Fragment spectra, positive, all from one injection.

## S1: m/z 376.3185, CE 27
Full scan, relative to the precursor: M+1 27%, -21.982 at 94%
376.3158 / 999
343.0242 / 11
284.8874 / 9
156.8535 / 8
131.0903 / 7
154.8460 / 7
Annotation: The ion is C22H43NNaO2+. This ion alone may not settle the call. Retention 243 s.

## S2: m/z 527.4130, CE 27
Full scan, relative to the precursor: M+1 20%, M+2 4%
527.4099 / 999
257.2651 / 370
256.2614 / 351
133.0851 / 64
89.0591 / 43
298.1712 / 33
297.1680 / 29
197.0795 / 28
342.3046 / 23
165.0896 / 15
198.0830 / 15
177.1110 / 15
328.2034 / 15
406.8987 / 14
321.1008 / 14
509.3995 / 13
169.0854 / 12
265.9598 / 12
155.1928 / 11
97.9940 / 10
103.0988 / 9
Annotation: Fragments with one fitting formula: 133.0851 C6H13O3+, 89.0591 C4H9O2+. Possible markers: 133.0851 (polyethylene glycol unit). Retention 245 s.

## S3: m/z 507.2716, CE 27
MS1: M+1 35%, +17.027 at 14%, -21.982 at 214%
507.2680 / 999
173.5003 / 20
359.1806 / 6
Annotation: The ion is C29H40NaO6+. This ion alone may not settle the call. Retention 245 s.

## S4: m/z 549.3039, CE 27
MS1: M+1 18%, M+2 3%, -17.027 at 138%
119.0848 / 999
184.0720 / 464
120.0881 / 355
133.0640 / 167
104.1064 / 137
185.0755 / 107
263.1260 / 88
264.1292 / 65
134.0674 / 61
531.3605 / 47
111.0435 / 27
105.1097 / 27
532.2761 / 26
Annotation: Formula candidates: C24H46N4O8P+ (score 0.26, explains 93%). Fragments with one fitting formula: 119.0848 C9H11+, 104.1064 C5H14NO+. Retention 246 s.

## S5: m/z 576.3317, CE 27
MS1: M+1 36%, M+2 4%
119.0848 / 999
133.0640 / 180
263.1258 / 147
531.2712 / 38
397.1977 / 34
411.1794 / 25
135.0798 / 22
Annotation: Formula candidates: C35H46NO6+ (score 0.81, explains 100%). Under C35H46NO6+: assigned ions: 263.1258 C15H19O4+, 133.0640 C9H9O+, 119.0848 C9H11+. Retention 248 s.

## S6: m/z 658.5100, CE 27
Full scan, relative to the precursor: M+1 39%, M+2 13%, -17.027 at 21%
133.0850 / 999 C6H13O3+
89.0592 / 972 C4H9O2+
177.1111 / 361 C8H17O4+
459.2763 / 170 C20H43O11+
409.6981 / 114
87.0435 / 90 C4H7O2+
107.8470 / 88
85.1007 / 80 C6H13+
140.0191 / 79
130.0241 / 74
76.9914 / 72
Annotation: Ion C33H72NO11+, likely [M+NH4]+ of C33H68O11; structure open. Likely class: Organooxygen compounds. Retention 248 s.
Possible structures for C33H68O11 [M+NH4]+ (probability): C13-Alcohol-10-ethoxylate, CCCCCCCCCCCCCOCCOCCOCCOCCOCCOCCOCCOCCOCCOCCO 0.23; CCCCCCCCCCCC(C)OCCOCCOCCOCCOCCOCCOCCOCCOCCOCCO 0.20; CC(C)CCCCCCCCCCOCCOCCOCCOCCOCCOCCOCCOCCOCCOCCO 0.05; other 0.52

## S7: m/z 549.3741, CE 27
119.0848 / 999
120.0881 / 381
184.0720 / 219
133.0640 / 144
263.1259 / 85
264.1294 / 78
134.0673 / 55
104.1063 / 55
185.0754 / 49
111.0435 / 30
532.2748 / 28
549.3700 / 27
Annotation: A weak lead: LPC 20:2, C28H54NO7P, [M+H]+. The selected precursor is its M+1 isotope peak. The spectrum may be mixed. Retention 250 s.

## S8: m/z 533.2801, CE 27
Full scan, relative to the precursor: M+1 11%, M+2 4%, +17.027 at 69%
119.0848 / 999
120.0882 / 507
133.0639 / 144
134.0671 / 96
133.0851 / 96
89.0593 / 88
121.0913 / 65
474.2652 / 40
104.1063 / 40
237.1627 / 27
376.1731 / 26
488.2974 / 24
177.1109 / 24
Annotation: Fragments with one fitting formula: 133.0851 C6H13O3+, 119.0848 C9H11+, 89.0593 C4H9O2+. Retention 250 s.

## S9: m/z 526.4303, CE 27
256.2616 / 999 C16H34NO+
133.0851 / 300
89.0593 / 247
327.1990 / 173 C14H31O8+
177.1108 / 102
297.1681 / 63
341.3027 / 59
197.0793 / 53 C10H13O4+
184.0723 / 29
283.1738 / 27
274.2725 / 24
186.0763 / 22
Annotation: Tentative composition C27H60NO8+. Likely class: Organooxygen compounds. The spectrum may be mixed. Retention 250 s.

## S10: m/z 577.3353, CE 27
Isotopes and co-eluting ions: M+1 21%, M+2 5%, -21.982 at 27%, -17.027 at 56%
119.0848 / 999 C9H11+
120.0882 / 385
133.0641 / 150 C9H9O+
263.1259 / 111
89.0594 / 89
133.0854 / 81
264.1301 / 78
134.0675 / 71
148.8428 / 63
532.2762 / 45 C24H48KNO7P+ (loss of C2H7N)
148.8529 / 44
177.1111 / 39
148.8312 / 36
412.1827 / 36
135.0797 / 34
398.2035 / 31
111.0435 / 28
431.7747 / 26
426.9832 / 25
188.1937 / 24
385.0694 / 24
257.9810 / 24
79.9085 / 21
202.8165 / 21
Annotation: Tentative composition C26H55KN2O7P+. This ion alone may not settle the call. Retention 251 s.

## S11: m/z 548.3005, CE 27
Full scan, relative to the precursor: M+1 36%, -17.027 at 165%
119.0848 / 999 C9H11+
184.0721 / 226 C9H12O4+•
133.0640 / 158 C9H9O+
263.1259 / 113 C15H19O4+
104.1064 / 57
531.2706 / 26
111.0435 / 24
Annotation: Tentative composition C33H42NO6+. Retention 251 s.

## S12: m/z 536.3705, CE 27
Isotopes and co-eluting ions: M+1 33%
184.0720 / 999 C5H15NO4P+
339.2870 / 102 C21H39O3+
265.2505 / 77 C18H33O+
247.2401 / 50 C18H31+
86.0959 / 27
Annotation: Ion C27H55NO7P+, likely [M+H]+ of C27H54NO7P; structure open. Retention 252 s.

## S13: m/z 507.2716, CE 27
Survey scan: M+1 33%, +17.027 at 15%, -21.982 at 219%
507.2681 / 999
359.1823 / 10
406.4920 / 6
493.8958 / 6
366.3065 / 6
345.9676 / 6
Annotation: Tentative composition C29H40NaO6+. Retention 253 s.

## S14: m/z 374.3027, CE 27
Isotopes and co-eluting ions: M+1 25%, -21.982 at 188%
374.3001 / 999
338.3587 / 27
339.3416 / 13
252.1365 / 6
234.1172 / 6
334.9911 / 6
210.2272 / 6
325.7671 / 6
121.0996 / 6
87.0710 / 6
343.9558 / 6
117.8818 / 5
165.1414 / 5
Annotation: The ion is C22H41NNaO2+. This ion alone may not settle the call. Retention 256 s.

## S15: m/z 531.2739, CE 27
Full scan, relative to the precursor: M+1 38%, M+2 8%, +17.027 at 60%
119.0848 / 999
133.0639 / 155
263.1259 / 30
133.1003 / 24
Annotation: Formula candidates: C33H39O6+ (score 0.82, explains 100%); C25H43N2O8S+ (score 0.10, explains 100%). The first would be C33H38O6 as [M+H]+. Under C33H39O6+: main product ions: 133.0639 C9H9O+, 119.0848 C9H11+. Retention 257 s.

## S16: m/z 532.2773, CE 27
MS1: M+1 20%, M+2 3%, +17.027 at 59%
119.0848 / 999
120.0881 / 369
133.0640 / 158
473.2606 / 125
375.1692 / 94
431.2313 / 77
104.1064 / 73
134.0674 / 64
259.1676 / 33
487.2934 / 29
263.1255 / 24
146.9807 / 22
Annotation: Fragments with one fitting formula: 119.0848 C9H11+, 104.1064 C5H14NO+. Retention 257 s.

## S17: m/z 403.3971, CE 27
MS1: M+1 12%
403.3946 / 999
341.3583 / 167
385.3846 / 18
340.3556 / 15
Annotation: Tentative composition C24H52NO3+. The selected precursor is its M+1 isotope peak. Retention 259 s.

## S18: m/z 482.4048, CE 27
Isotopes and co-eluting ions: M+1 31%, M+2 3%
133.0851 / 999
89.0592 / 886
283.1730 / 789 C12H27O7+
177.1109 / 368
341.2929 / 317
310.3089 / 113
339.2871 / 97
239.1472 / 88 C10H23O6+
195.1212 / 85 C8H19O5+
340.2890 / 71
220.9326 / 39
288.9196 / 35
151.0949 / 30
209.7835 / 28
195.7818 / 27
308.2405 / 25
480.5775 / 24
75.0246 / 24
209.2100 / 22
96.9170 / 22
Annotation: Ion C25H56NO7+, likely [M+NH4]+ of C25H52O7; structure open. Likely class: Organooxygen compounds. Retention 259 s.
Possible structures for C25H52O7 [M+NH4]+ (probability): CCCCCCCCCCCCCOCCOCCOCCOCCOCCOCCO 0.27; CCCCCCCCCCCC(C)OCCOCCOCCOCCOCCOCCO (in silico) 0.08; other 0.65

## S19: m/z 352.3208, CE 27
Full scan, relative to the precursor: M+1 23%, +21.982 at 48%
335.2920 / 999 C22H39O2+ (loss of NH3)
95.0850 / 899 C7H11+
81.0695 / 758 C6H9+
109.1006 / 656 C8H13+
123.1161 / 471 C9H15+
317.2815 / 289 C22H37O+ (loss of H2O + NH3)
121.1005 / 189 C9H13+
97.1007 / 181 C7H13+
137.1316 / 173 C10H17+
83.0851 / 158 C6H11+
135.1160 / 149 C10H15+
141.1266 / 105 C9H17O+
307.2972 / 102 C21H39O+ (loss of CH3NO)
299.2715 / 100 C22H35+ (loss of 2 H2O + NH3)
173.1316 / 98 C13H17+
352.3186 / 94 C22H42NO2+ (precursor)
107.0847 / 90 C8H11+
149.1313 / 89 C11H17+
161.1311 / 89 C12H17+
151.1469 / 74 C11H19+
163.1468 / 74 C12H19+
133.1001 / 72 C10H13+
289.2868 / 68 C21H37+ (loss of CH5NO2)
195.1728 / 67 C13H23O+
119.0845 / 65 C9H11+
111.1160 / 64 C8H15+
187.1466 / 63 C14H19+
177.1623 / 61 C13H21+
Annotation: A weak lead: FA 22:3, C22H38O2, [M+NH4]+. Retention 260 s.

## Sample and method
Source: Helicoverpa armigera
Mass spectrometer: Thermo Fusion Tribrid Orbitrap
Study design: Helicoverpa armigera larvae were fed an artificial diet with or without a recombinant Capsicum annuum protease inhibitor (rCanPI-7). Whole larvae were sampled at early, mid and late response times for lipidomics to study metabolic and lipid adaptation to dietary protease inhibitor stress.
Method: positive mode
Treatment: artificial diet (control)
Medium: artificial diet
Material: whole larvae
Time: late response (48 h)
Data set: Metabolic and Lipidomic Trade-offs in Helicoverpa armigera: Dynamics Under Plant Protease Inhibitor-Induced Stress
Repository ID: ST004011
